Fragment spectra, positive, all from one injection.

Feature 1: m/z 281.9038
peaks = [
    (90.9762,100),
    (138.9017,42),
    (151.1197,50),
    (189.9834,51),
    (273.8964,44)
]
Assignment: Likely inorganic or metal-containing ion. (p = 0.65). Elutes at 10.2 min. Energy setting: 35.

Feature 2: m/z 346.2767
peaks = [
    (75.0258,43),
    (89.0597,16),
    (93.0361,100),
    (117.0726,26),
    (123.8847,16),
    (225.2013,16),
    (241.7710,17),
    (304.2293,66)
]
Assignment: Precursor loses C3H6 to 304.2293. Tentative formulas, best first: C19H40NO2S+ (74% of fragment height). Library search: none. Elutes at 10.2 min. Energy setting: 35.

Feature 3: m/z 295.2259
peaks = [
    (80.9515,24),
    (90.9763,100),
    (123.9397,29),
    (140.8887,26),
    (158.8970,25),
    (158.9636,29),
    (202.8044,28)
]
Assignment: Ion formula probably C18H31O3+. A better scan would help confirm this. Some main peaks are unassigned, so the spectrum may be mixed. Elutes at 10.3 min. Energy setting: 35.

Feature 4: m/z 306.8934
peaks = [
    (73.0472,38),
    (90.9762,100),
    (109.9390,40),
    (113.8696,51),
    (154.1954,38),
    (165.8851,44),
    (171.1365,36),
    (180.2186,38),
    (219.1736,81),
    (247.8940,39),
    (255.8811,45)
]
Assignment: Likely inorganic or metal-containing ion. A better scan would help confirm this. (p = 0.77). Elutes at 10.3 min. Energy setting: 35.

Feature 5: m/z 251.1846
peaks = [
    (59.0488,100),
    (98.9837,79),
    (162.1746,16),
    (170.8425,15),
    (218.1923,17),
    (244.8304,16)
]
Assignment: Ion formula probably C12H27O5+. A better scan would help confirm this. Some main peaks are unassigned, so the spectrum may be mixed. The spectrum may be mixed. Elutes at 10.3 min. Energy setting: 35.

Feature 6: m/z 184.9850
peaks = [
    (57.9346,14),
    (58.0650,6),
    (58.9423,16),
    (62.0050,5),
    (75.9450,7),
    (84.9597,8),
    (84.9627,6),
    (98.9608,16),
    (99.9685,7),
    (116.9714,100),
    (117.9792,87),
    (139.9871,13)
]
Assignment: Likely inorganic or metal-containing ion. (p = 0.80). Elutes at 10.3 min. Energy setting: 35.

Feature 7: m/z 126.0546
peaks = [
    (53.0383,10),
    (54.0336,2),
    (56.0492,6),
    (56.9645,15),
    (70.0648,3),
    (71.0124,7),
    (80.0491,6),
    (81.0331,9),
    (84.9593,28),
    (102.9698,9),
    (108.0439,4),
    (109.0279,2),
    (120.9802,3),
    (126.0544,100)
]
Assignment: Ion C6H8NO2+, likely [M+H]+ of C6H7NO2; structure open. Elutes at 10.3 min. Energy setting: 35.

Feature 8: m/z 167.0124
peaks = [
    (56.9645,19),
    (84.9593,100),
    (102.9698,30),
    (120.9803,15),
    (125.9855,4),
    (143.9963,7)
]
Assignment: Likely calcium adduct ion: CaC5H7N2O2+. (p = 0.75). Elutes at 10.3 min. Energy setting: 35.

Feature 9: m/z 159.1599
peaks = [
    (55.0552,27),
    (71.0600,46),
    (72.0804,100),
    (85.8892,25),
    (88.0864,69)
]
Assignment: Ion C7H19N4+, likely [M+H]+ of C7H18N4; structure open. (p = 0.89) The spectrum may be mixed. Elutes at 10.3 min. Energy setting: 35.
Peak formulas, by exact mass: 88.0864 C3H10N3+ (loss of C4H9N); 72.0804 C4H10N+ (loss of C3H9N3); 71.0600 C3H7N2+ (loss of C4H12N2)
Ranked candidates for C7H18N4 [M+H]+: CN=C(NC)NCCCCN (in silico) 13%; CN(C)C(=N)NCCCCN (in silico) 6%; CN=C(N)N(C)CCCCN (in silico) 5%; not listed 76%

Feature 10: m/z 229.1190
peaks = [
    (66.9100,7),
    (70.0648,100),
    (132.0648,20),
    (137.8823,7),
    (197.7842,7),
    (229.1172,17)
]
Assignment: Formula: undetermined. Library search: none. Elutes at 10.3 min. Energy setting: 35.

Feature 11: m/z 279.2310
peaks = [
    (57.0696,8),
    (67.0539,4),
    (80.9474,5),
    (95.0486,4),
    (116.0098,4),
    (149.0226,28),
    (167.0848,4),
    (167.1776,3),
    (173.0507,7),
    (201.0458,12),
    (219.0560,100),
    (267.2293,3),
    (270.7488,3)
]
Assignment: The ion is C18H31O2+. A better scan would help confirm this. The spectrum may be mixed. Elutes at 10.3 min. Energy setting: 35.

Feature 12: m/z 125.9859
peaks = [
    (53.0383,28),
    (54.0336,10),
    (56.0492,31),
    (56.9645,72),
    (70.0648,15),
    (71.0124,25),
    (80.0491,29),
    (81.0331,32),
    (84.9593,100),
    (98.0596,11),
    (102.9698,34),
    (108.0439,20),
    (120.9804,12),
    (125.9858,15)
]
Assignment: Likely calcium adduct ion: CaC3H4NO2+. (p = 0.65) The spectrum may be mixed. Elutes at 10.3 min. Energy setting: 35.

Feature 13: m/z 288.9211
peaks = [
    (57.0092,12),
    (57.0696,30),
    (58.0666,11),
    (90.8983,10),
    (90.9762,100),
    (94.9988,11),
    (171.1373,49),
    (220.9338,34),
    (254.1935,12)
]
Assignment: Formula: undetermined. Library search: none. Elutes at 10.3 min. Energy setting: 35.

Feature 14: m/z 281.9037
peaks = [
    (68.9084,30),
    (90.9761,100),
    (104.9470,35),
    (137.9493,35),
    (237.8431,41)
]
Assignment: Likely inorganic or metal-containing ion. (p = 0.65). Elutes at 10.3 min. Energy setting: 35.

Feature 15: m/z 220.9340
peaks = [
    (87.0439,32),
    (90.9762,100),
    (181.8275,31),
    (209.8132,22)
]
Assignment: Likely inorganic or metal-containing ion. (p = 0.65). Elutes at 10.3 min. Energy setting: 35.

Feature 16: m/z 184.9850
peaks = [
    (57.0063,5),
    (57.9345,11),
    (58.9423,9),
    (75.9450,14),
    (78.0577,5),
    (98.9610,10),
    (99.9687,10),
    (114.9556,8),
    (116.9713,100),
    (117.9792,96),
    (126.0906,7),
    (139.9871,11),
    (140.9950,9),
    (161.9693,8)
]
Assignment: Likely inorganic or metal-containing ion. (p = 0.80). Elutes at 10.3 min. Energy setting: 35.

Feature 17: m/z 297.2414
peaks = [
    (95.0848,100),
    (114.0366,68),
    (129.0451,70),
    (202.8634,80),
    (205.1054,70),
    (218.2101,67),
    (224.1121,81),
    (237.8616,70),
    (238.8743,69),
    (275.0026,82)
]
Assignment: Ion C18H33O3+, likely [M+H]+ of C18H32O3; structure open. Some main peaks are unassigned, so the spectrum may be mixed. Elutes at 10.3 min. Energy setting: 35.

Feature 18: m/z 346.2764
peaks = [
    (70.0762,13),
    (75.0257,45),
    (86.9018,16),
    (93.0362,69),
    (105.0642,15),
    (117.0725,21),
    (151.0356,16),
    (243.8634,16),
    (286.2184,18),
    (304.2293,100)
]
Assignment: Precursor loses C3H6 to 304.2293. Tentative formulas, best first: C19H40NO2S+ (63% of fragment height). If right, neutral C19H39NO2S, [M+H]+. Under C19H40NO2S+: fragments: 304.2293 C16H34NO2S+, 286.2184 C16H32NOS+, 117.0725 C6H13S+, 93.0362 C3H9OS+, 75.0257 C3H7S+. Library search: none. Elutes at 10.3 min. Energy setting: 35.

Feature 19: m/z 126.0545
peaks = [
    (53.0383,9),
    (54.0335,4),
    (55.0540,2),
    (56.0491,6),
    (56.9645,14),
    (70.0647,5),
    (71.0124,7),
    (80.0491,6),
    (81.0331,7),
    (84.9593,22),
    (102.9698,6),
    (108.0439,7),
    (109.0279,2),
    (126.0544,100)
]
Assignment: Ion C6H8NO2+, likely [M+H]+ of C6H7NO2; structure open. (p = 0.80). Elutes at 10.3 min. Energy setting: 35.
Peak formulas, by exact mass: 126.0544 C6H8NO2+ precursor; 109.0279 C6H5O2+ (loss of NH3); 108.0439 C6H6NO+ (loss of H2O); 81.0331 C5H5O+ (loss of CH3NO); 80.0491 C5H6N+ (loss of CH2O2); 71.0124 C3H3O2+ (loss of C3H5N); 70.0647 C4H8N+ (loss of C2O2); 56.0491 C3H6N+ (loss of C3H2O2); 55.0540 C4H7+ (loss of C2HNO2); 54.0335 C3H4N+ (loss of C3H4O2); 53.0383 C4H5+ (loss of C2H3NO2)
Ranked candidates for C6H7NO2 [M+H]+: 7-methyl-4H-1,4-oxazepin-5-one, CC1=CC(=O)NC=CO1 9%; 2-methyl-4H-1,4-oxazepin-5-one, CC1=CNC(=O)C=CO1 6%; Cc1occc(=O)c1N (in silico) 4%; 2-methyl-1,4-oxazepin-6-ol, CC1=CN=CC(O)=CO1 3%; Cc1c(N)occc1=O (in silico) 3%; not listed 75%

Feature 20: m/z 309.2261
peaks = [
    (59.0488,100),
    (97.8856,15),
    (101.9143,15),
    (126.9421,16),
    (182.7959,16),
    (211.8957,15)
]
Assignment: [M+H]+ of C15H32O6; best candidate, uncertain: PPG (5), CC(O)COC(C)COC(C)COC(C)COC(C)CO. (p = 0.57). Elutes at 10.3 min. Energy setting: 35.
Peak formulas, by exact mass: 59.0488 C3H7O+
Ranked candidates for C15H32O6 [M+H]+: PPG (5), CC(O)COC(C)COC(C)COC(C)COC(C)CO 57%; not listed 43%

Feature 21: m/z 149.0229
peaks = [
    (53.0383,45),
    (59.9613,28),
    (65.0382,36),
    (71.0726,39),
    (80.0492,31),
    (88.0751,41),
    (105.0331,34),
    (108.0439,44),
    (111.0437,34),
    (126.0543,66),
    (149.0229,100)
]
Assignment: The ion is C8H5O3+. A better scan would help confirm this. Some main peaks are unassigned, so the spectrum may be mixed. The spectrum may be mixed. Elutes at 10.3 min. Energy setting: 35.

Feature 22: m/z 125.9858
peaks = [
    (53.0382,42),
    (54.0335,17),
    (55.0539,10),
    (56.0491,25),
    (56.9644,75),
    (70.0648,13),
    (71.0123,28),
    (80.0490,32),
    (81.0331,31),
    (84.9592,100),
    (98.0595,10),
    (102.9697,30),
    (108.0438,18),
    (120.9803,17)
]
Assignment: Formula: undetermined. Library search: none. The spectrum may be mixed. Elutes at 10.3 min. Energy setting: 35.

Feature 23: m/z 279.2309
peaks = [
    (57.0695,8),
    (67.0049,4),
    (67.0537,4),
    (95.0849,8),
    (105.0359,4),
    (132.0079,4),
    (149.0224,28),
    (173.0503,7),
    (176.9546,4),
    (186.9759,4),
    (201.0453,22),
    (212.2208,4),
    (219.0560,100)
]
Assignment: The ion is C18H31O2+. This ion alone may not settle the call. The spectrum may be mixed. Elutes at 10.3 min. Energy setting: 35.

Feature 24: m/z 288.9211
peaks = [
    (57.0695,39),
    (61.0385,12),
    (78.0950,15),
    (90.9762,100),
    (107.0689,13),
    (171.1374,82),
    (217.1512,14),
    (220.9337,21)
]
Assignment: Formula: undetermined. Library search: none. Elutes at 10.3 min. Energy setting: 35.

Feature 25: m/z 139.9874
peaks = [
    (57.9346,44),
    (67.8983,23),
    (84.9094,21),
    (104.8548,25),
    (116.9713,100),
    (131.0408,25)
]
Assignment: Likely inorganic or metal-containing ion. (p = 0.65). Elutes at 10.4 min. Energy setting: 35.

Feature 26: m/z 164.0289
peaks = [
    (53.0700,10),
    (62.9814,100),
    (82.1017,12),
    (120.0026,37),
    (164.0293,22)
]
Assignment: Likely inorganic or metal-containing ion. A better scan would help confirm this. (p = 0.78). Elutes at 10.4 min. Energy setting: 35.

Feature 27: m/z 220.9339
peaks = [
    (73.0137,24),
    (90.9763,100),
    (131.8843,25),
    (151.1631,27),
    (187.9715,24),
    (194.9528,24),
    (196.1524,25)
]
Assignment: Likely inorganic or metal-containing ion. (p = 0.65). Elutes at 10.4 min. Energy setting: 35.

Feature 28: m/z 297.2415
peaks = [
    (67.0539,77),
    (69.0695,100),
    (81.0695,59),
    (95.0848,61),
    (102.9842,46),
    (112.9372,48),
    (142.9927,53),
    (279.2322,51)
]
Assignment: Ion C18H33O3+, likely [M+H]+ of C18H32O3; structure open. (p = 0.74). Elutes at 10.4 min. Energy setting: 35.
Peak formulas, by exact mass: 95.0848 C7H11+; 81.0695 C6H9+; 69.0695 C5H9+; 67.0539 C5H7+

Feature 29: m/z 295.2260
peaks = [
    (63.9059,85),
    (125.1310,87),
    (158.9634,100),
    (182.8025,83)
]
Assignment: Ion formula probably C18H31O3+. Some main peaks are unassigned, so the spectrum may be mixed. Elutes at 10.4 min. Energy setting: 35.

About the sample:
Organism: Homo sapiens
Instrument: Obitrap ID-X Tribrid
Study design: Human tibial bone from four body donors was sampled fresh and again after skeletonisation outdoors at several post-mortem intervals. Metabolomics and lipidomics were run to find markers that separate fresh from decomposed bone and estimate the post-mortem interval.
Material: tibial bone
Decomposition stage: Skeletonised
Clinical group: deceased body donor
Time: 872 days post-mortem
Method: HILIC, positive ESI, metabolomics
Project: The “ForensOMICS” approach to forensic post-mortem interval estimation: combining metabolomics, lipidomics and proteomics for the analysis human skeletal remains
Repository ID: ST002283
